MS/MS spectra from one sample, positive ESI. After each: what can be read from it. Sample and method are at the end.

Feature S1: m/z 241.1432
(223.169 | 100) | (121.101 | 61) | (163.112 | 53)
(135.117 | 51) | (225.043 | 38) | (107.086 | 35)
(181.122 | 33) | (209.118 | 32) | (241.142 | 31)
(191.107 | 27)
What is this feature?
C13H21O4+; most likely C13H20O4 as [M+H]+. No structure assigned. (p = 0.89). Retention 8.0 min.
Peak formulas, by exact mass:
  241.142: C13H21O4+ precursor
  209.118: C12H17O3+ (loss of CH4O)
  191.107: C12H15O2+ (loss of CH6O2)
  181.122: C11H17O2+ (loss of C2H4O2)
  163.112: C11H15O+ (loss of C2H6O3)
  135.117: C10H15+
  121.101: C9H13+
  107.086: C8H11+

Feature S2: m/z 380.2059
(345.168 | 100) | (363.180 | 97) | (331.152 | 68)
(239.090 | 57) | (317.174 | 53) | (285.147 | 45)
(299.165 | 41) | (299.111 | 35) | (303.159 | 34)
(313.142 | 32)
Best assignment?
Mass differences fit NH3 to 363.180. Retention 8.1 min.

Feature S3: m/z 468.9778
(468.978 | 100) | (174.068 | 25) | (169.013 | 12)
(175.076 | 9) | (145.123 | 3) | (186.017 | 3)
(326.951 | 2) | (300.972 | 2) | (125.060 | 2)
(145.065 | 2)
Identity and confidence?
Low-mass fragments fit 145.123 C8H17O2+, 125.060 C7H9O2+. Retention 8.2 min.

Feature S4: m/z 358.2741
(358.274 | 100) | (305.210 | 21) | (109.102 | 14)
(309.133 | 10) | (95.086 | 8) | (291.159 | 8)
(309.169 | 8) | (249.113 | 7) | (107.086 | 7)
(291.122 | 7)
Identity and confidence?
Low-mass fragments fit 109.102 C8H13+, 107.086 C8H11+, 95.086 C7H11+. Retention 8.4 min.

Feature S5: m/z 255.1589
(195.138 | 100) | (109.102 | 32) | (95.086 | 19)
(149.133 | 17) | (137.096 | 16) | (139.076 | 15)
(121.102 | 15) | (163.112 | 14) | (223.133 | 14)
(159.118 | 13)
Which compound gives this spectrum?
The ion is C14H23O4+. This scan alone may not settle the call. (p = 0.96). Retention 8.4 min.
Peak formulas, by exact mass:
  223.133: C13H19O3+ (loss of CH4O)
  195.138: C12H19O2+ (loss of C2H4O2)
  163.112: C11H15O+ (loss of C3H8O3)
  159.118: C12H15+ (loss of C2H8O4)
  149.133: C11H17+
  139.076: C8H11O2+
  137.096: C9H13O+
  121.102: C9H13+
  109.102: C8H13+
  95.086: C7H11+

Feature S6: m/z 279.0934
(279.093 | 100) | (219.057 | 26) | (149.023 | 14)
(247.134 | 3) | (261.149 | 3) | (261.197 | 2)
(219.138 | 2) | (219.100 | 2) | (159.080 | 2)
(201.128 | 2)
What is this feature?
Ion formula probably C18H16OP+. This scan alone may not settle the call. Retention 8.4 min.

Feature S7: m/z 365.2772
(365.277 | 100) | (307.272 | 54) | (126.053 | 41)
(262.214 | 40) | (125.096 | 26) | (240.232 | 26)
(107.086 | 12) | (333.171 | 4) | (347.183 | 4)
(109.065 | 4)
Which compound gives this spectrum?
Likely Lauramidopropyl betaine, CCCCCCCCCCCC(=O)NCCC[N+](C)(C)CC(=O)[O-] or a close isomer (C19H38N2O3, [M+Na]+). (p = 0.88). Retention 8.6 min.
Possible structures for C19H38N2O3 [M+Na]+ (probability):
  Lauramidopropyl betaine, CCCCCCCCCCCC(=O)NCCC[N+](C)(C)CC(=O)[O-], p=0.88
  not listed, p=0.12
Peak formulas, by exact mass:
  365.277: C19H38N2NaO3+ precursor
  307.272: C17H36N2NaO+ (loss of C2H2O2)
  262.214: C15H29NNaO+
  240.232: C15H30NO+
  126.053: C4H9NNaO2+
  125.096: C8H13O+
  109.065: C7H9O+
  107.086: C8H11+

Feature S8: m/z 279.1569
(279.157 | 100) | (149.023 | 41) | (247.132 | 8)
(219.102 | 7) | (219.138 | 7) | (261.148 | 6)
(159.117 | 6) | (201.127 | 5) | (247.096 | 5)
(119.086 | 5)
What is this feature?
Mass differences fit CH4O to 247.132. Retention 8.6 min.

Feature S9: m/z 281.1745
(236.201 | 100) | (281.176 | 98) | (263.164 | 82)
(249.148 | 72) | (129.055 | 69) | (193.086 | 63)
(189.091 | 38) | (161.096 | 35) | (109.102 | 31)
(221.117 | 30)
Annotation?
The ion is C16H25O4+. (p = 1.00). Retention 8.7 min.
Peak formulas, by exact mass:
  281.176: C16H25O4+ precursor
  263.164: C16H23O3+ (loss of H2O)
  193.086: C11H13O3+ (loss of C5H12O)
  161.096: C11H13O+
  129.055: C6H9O3+
  109.102: C8H13+

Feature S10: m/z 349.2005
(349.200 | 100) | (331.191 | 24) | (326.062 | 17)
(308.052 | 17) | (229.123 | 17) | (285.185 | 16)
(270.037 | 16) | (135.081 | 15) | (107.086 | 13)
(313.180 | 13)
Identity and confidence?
C20H29O5+; most likely C20H28O5 as [M+H]+. No structure assigned. (p = 0.83). Retention 8.8 min.
Peak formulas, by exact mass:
  349.200: C20H29O5+ precursor
  331.191: C20H27O4+ (loss of H2O)
  313.180: C20H25O3+ (loss of 2 H2O)
  285.185: C19H25O2+ (loss of CH2O2 + H2O)
  229.123: C15H17O2+
  135.081: C9H11O+
  107.086: C8H11+

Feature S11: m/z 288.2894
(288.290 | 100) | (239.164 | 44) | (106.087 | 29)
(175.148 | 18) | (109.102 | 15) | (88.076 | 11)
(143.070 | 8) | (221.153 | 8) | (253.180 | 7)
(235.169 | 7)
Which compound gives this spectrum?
The ion is C17H38NO2+. Retention 8.8 min.

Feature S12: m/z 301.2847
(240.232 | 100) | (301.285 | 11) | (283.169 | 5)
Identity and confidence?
C17H37N2O2+; most likely C17H36N2O2 as [M+H]+. No structure assigned. (p = 0.83). Retention 8.9 min.
Possible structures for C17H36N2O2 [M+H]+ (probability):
  lauramidopropyl dimethylamine oxide, CCCCCCCCCCCC(=O)NCCC[N+](C)(C)[O-], p=0.49
  not listed, p=0.51
Peak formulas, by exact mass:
  301.285: C17H37N2O2+ precursor
  240.232: C15H30NO+ (loss of C2H7NO)

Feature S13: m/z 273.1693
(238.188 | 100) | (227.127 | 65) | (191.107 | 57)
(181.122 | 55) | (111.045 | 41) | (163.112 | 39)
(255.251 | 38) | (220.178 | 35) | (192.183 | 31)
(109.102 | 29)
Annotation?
C14H25O5+; most likely C14H24O5 as [M+H]+. No structure assigned. (p = 0.91). Retention 9.1 min.
Peak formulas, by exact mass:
  191.107: C12H15O2+ (loss of C2H10O3)
  181.122: C11H17O2+ (loss of C3H8O3)
  163.112: C11H15O+
  111.045: C6H7O2+
  109.102: C8H13+

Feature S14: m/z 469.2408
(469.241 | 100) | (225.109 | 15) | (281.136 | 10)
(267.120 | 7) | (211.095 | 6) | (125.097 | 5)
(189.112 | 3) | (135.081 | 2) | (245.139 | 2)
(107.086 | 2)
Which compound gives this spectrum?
Ion formula probably C22H38NaO9+. Retention 9.2 min.
Peak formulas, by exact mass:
  469.241: C22H38NaO9+ precursor
  281.136: C13H22NaO5+
  267.120: C12H20NaO5+
  245.139: C12H21O5+
  225.109: C10H18NaO4+
  211.095: C9H16NaO4+
  189.112: C9H17O4+
  135.081: C9H11O+
  125.097: C8H13O+
  107.086: C8H11+

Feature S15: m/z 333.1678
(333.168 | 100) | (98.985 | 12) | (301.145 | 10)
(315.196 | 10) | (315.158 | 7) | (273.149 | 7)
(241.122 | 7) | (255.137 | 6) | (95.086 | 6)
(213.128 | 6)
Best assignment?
Ion formula probably C17H26NaO5+. Another ion of the same compound would help confirm this. (p = 0.65). Retention 9.2 min.
Peak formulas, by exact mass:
  333.168: C17H26NaO5+ precursor
  315.158: C17H24NaO4+ (loss of H2O)
  273.149: C17H21O3+ (loss of H5NaO2)
  255.137: C15H20NaO2+ (loss of C2H6O3)
  241.122: C16H17O2+ (loss of CH9NaO3)
  213.128: C15H17O+
  95.086: C7H11+

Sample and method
Mass spectrometer: Q Exactive
Preparation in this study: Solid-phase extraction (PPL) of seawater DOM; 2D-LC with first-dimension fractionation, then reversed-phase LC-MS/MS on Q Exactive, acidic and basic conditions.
Run type: pooled QC
Method: acidic mobile phase
Data set: 2D-DOM I
Keywords: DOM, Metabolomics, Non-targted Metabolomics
